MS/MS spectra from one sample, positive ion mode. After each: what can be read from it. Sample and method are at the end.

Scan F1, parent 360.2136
227.1761=8 C12H23N2O2+, 199.1806=24 C11H23N2O+,
197.1295=11 C10H17N2O2+, 183.1132=8 C9H15N2O2+,
182.1287=11 C9H16N3O+, 118.0864=10 C5H12NO2+,
86.0967=100 C5H12N+, 84.0810=9 C5H10N+,
72.0812=22 C4H10N+, 70.0656=13 C4H8N+
Interpretation: Ion C16H30N3O6+, likely [M+H]+ of C16H29N3O6; structure open. Confidence 0.94. Retention time: 1.6 min.
Structure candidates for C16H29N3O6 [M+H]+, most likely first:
  0.11 Ile-Ile-Asp, CCC(C)C(N)C(=O)NC(C(=O)NC(CC(=O)O)C(=O)O)C(C)CC
  0.09 Ile-Leu-Asp, CCC(C)C(N)C(=O)NC(CC(C)C)C(=O)NC(CC(=O)O)C(=O)O
  0.08 Leu-Ile-Asp, CCC(C)C(NC(=O)C(N)CC(C)C)C(=O)NC(CC(=O)O)C(=O)O
  0.06 Leu-Leu-Asp, CC(C)CC(N)C(=O)NC(CC(C)C)C(=O)NC(CC(=O)O)C(=O)O
  0.66 something else

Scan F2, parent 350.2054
350.2074=100 precursor, 253.1528=48 C11H22N2NaO3+ loss of C5H7NO,
203.1033=13 C8H15N2O4+, 138.0531=45 C5H9NNaO2+,
120.0811=23 C8H10N+, 86.0969=54 C5H12N+,
84.0810=13 C5H10N+, 84.0447=10 C4H6NO+,
72.0812=40 C4H10N+, 70.0656=45 C4H8N+
Interpretation: Ion C16H29N3NaO4+, likely [M+Na]+ of C16H29N3O4; structure open. Confidence 0.77. Retention time: 1.5 min.

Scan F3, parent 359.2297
341.2185=20 C16H29N4O4+ loss of H2O, 210.1243=22 C10H16N3O2+,
200.1393=26 C9H18N3O2+, 183.1132=62 C9H15N2O2+,
182.1294=56 C9H16N3O+, 132.1022=62 C6H14NO2+,
86.0967=100 C5H12N+, 83.0606=16 C4H7N2+,
72.0812=36 C4H10N+, 70.0655=19 C4H8N+
Interpretation: Tentatively Gln-Val-Leu, CC(C)CC(NC(=O)C(NC(=O)C(N)CCC(N)=O)C(C)C)C(=O)O or a related isomer (C16H30N4O5, [M+H]+). Confidence 0.52. Retention time: 1.7 min.
Structure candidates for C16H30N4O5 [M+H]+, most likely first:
  0.33 Gln-Val-Leu, CC(C)CC(NC(=O)C(NC(=O)C(N)CCC(N)=O)C(C)C)C(=O)O
  0.12 Gln-Val-Ile, CCC(C)C(NC(=O)C(NC(=O)C(N)CCC(N)=O)C(C)C)C(=O)O
  0.55 something else

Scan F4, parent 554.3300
462.4981=7, 322.1880=7 C15H24N5O3+,
279.1077=6, 209.1030=25,
124.0872=100 C6H10N3+, 120.0812=10 C8H10N+,
110.0715=46 C5H8N3+, 86.0969=8 C5H12N+,
84.0446=13 C4H6NO+, 70.0657=8 C4H8N+
Interpretation: Ion C25H44N7O7+, likely [M+H]+ of C25H43N7O7; structure open. Confidence 0.74. Retention time: 1.7 min.

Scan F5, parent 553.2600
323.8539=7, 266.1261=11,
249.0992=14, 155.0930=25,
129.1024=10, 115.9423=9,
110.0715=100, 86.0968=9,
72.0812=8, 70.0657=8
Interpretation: Low-mass fragments fit 155.0930 C6H11N4O+, 110.0715 C5H8N3+, 86.0968 C5H12N+, 72.0812 C4H10N+, 70.0657 C4H8N+. Possible markers: 110.0715 (histidine immonium). Retention time: 1.6 min.

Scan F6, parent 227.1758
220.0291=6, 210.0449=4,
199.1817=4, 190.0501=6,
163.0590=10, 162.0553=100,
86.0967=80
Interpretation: Tentative composition C12H23N2O2+. Much of the strong signal is not assigned to this ion. Retention time: 1.6 min.

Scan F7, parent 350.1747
253.1539=7, 201.1236=13 C9H17N2O3+,
173.1289=100 C8H17N2O2+, 150.0587=11 C5H12NO2S+,
128.1073=7 C7H14NO+, 104.0534=6 C4H10NS+,
87.0557=8 C3H7N2O+, 86.0967=39 C5H12N+,
70.0656=29 C4H8N+, 60.0449=6 C2H6NO+
Interpretation: Ion C14H28N3O5S+, likely [M+H]+ of C14H27N3O5S; structure open. Confidence 0.99. Retention time: 1.7 min.
Structure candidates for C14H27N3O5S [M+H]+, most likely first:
  0.30 Ser-Ile-Met, CCC(C)C(NC(=O)C(N)CO)C(=O)NC(CCSC)C(=O)O
  0.16 Ser-Leu-Met, CSCCC(NC(=O)C(CC(C)C)NC(=O)C(N)CO)C(=O)O
  0.54 something else

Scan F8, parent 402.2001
402.2024=37 precursor, 239.1376=23 C10H20N2NaO3+,
204.0636=21 C9H11NNaO3+, 136.0758=26 C8H10NO+,
129.1023=20, 120.0810=31 C8H10N+,
110.0713=21 C5H8N3+, 86.0966=100 C5H12N+,
72.0812=38 C4H10N+, 70.0656=44 C4H8N+
Interpretation: Ion C19H29N3NaO5+, likely [M+Na]+ of C19H29N3O5; structure open. Another ion of the same compound would help confirm this. Confidence 0.82. Retention time: 1.6 min.

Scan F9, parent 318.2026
302.1244=24, 277.1300=37,
201.1241=17 C9H17N2O3+, 173.1289=100 C8H17N2O2+,
159.1133=53 C7H15N2O2+, 120.0808=9 C8H10N+,
86.0968=62 C5H12N+, 84.0810=20 C5H10N+,
72.0812=43 C4H10N+, 70.0654=15 C4H8N+
Interpretation: Tentatively Ser-Val-Leu, CC(C)CC(NC(=O)C(NC(=O)C(N)CO)C(C)C)C(=O)O or a related isomer (C14H27N3O5, [M+H]+). Confidence 0.51. Retention time: 1.7 min.
Structure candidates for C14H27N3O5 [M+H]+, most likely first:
  0.20 Ser-Val-Ile, CCC(C)C(NC(=O)C(NC(=O)C(N)CO)C(C)C)C(=O)O
  0.15 Ser-Val-Leu, CC(C)CC(NC(=O)C(NC(=O)C(N)CO)C(C)C)C(=O)O
  0.07 Ser-Leu-Val, CC(C)CC(NC(=O)C(N)CO)C(=O)NC(C(=O)O)C(C)C
  0.58 something else

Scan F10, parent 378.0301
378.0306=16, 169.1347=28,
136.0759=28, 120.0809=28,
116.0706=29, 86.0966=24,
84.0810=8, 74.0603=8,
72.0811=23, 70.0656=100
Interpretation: Low-mass fragments fit 136.0759 C8H10NO+, 120.0809 C8H10N+, 116.0706 C5H10NO2+, 86.0966 C5H12N+, 84.0810 C5H10N+, 74.0603 C3H8NO+, 72.0811 C4H10N+, 70.0656 C4H8N+. Possible markers: 136.0759 (tyrosine immonium), 120.0809 (phenylalanine immonium), 86.0966 (leucine or isoleucine immonium). Retention time: 1.4 min.

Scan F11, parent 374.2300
227.1759=9 C12H23N2O2+, 199.1806=35 C11H23N2O+,
148.0607=7 C5H10NO4+, 147.1129=6 C6H15N2O2+,
130.0864=7 C6H12NO2+, 129.1026=11,
86.0967=100 C5H12N+, 84.0809=11 C5H10N+,
72.0813=13 C4H10N+, 70.0656=10 C4H8N+
Interpretation: Tentatively Ile-Ile-Glu, CCC(C)C(N)C(=O)NC(C(=O)NC(CCC(=O)O)C(=O)O)C(C)CC or a related isomer (C17H31N3O6, [M+H]+). Confidence 0.51. Retention time: 1.5 min.
Structure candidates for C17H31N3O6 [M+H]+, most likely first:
  0.16 Ile-Ile-Glu, CCC(C)C(N)C(=O)NC(C(=O)NC(CCC(=O)O)C(=O)O)C(C)CC
  0.10 Leu-Leu-Glu, CC(C)CC(N)C(=O)NC(CC(C)C)C(=O)NC(CCC(=O)O)C(=O)O
  0.07 Ile-Leu-Glu, CCC(C)C(N)C(=O)NC(CC(C)C)C(=O)NC(CCC(=O)O)C(=O)O
  0.05 Leu-Ile-Glu, CCC(C)C(NC(=O)C(N)CC(C)C)C(=O)NC(CCC(=O)O)C(=O)O
  0.62 something else

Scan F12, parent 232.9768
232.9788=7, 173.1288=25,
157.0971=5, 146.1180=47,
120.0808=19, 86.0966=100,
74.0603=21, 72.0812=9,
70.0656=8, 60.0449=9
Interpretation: Unassigned. Retention time: 1.5 min.

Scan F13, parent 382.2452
251.1509=39 C12H19N4O2+, 223.1560=61 C11H19N4O+,
178.1345=25 C10H16N3+, 171.1499=8 C9H19N2O+,
138.0665=11 C6H8N3O+, 120.0812=7 C8H10N+,
110.0715=100 C5H8N3+, 86.0967=26 C5H12N+,
72.0812=28 C4H10N+, 70.0655=17 C4H8N+
Interpretation: Tentatively CCC(C)C(NC(=O)C(NC(=O)C(N)Cc1cnc[nH]1)C(C)CC)C(=O)O or a related isomer (C18H31N5O4, [M+H]+). Confidence 0.52. Retention time: 1.6 min.
Structure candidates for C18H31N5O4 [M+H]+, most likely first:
  0.16 CC(C)CC(NC(=O)C(CC(C)C)NC(=O)C(N)Cc1cnc[nH]1)C(=O)O
  0.08 CCC(C)C(NC(=O)C(CC(C)C)NC(=O)C(N)Cc1cnc[nH]1)C(=O)O
  0.08 CCC(C)C(NC(=O)C(NC(=O)C(N)Cc1cnc[nH]1)C(C)CC)C(=O)O
  0.06 CCC(C)C(NC(=O)C(N)Cc1cnc[nH]1)C(=O)NC(CC(C)C)C(=O)O
  0.62 something else

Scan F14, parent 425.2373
425.2405=28 precursor, 166.0870=19 C9H12NO2+,
130.0867=10 C6H12NO2+, 120.0810=100 C8H10N+,
110.0715=26 C5H8N3+, 86.0967=38 C5H12N+,
84.0809=19 C5H10N+, 84.0446=19 C4H6NO+,
72.0811=20 C4H10N+, 70.0655=23 C4H8N+
Interpretation: Ion C18H34N4NaO6+, likely [M+Na]+ of C18H34N4O6; structure open. Another ion of the same compound would help confirm this. Confidence 0.88. Retention time: 1.5 min.

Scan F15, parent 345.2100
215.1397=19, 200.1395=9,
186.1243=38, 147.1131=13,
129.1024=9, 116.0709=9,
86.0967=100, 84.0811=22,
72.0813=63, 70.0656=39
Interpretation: Low-mass fragments fit 147.1131 C6H15N2O2+, 116.0709 C5H10NO2+, 86.0967 C5H12N+, 84.0811 C5H10N+, 72.0813 C4H10N+, 70.0656 C4H8N+. Possible markers: 86.0967 (leucine or isoleucine immonium), 84.0811 (lysine or pipecolate immonium), 70.0656 (proline immonium). Retention time: 1.6 min.

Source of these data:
Sample origin: Mus musculus
MS platform: Q Exactive
Sample: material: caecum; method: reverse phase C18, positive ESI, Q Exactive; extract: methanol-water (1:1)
Project: ABX 3D Mouse Plates 1-16
Tags: 3DMouse
Repository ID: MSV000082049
